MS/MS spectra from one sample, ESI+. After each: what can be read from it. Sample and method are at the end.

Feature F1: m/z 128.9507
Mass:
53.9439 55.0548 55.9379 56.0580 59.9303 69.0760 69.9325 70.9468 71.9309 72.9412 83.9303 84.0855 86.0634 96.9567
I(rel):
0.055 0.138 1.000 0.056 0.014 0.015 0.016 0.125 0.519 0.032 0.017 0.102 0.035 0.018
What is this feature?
Likely inorganic or metal-containing ion. RT = 25.3 min

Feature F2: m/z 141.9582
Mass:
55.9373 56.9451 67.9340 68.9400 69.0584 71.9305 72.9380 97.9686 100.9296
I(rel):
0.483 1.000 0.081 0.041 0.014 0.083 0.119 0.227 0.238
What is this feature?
Likely inorganic or metal-containing ion. RT = 25.4 min

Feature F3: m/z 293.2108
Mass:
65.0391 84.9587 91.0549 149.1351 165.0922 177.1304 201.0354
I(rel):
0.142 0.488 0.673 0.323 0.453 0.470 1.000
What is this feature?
Small ions: 91.0549 C7H7+, 65.0391 C5H5+. Possible markers: 91.0549 (benzyl or tropylium). RT = 25.4 min

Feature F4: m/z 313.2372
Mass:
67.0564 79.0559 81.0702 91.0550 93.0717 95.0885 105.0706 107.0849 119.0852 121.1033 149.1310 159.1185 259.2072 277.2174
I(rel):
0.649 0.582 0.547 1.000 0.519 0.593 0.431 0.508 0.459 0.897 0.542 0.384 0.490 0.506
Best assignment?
Composition C18H33O4+; not identified further. Some main peaks are unassigned, so the spectrum may be mixed. RT = 25.4 min

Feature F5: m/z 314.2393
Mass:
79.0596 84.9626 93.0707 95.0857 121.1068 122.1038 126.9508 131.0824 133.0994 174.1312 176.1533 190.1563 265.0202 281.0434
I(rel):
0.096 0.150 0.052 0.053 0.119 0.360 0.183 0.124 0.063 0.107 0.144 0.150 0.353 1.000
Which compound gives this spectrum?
Small ions: 95.0857 C7H11+, 93.0707 C7H9+. RT = 25.5 min

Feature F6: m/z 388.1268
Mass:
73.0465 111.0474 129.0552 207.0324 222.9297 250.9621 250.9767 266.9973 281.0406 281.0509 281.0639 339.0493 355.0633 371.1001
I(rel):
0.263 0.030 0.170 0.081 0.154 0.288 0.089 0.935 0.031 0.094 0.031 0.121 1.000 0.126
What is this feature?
Likely siloxane background ion. RT = 25.5 min

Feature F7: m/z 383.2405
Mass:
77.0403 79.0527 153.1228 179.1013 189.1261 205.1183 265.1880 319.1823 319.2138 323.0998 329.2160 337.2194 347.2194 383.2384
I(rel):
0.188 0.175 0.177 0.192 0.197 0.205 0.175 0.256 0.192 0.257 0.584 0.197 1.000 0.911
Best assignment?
Tentative composition C19H36NaO6+. Another ion of the same compound would help confirm this. RT = 25.5 min

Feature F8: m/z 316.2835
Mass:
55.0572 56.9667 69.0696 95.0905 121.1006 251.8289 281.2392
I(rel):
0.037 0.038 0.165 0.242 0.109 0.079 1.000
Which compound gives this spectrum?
Tentative composition C18H38NO3+. Some main peaks are unassigned, so the spectrum may be mixed. RT = 25.5 min

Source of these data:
Source given for the study: vinegar
MS platform: Agilent 5977B,  TripleTOF5600
Material: commercial vinegar
Project: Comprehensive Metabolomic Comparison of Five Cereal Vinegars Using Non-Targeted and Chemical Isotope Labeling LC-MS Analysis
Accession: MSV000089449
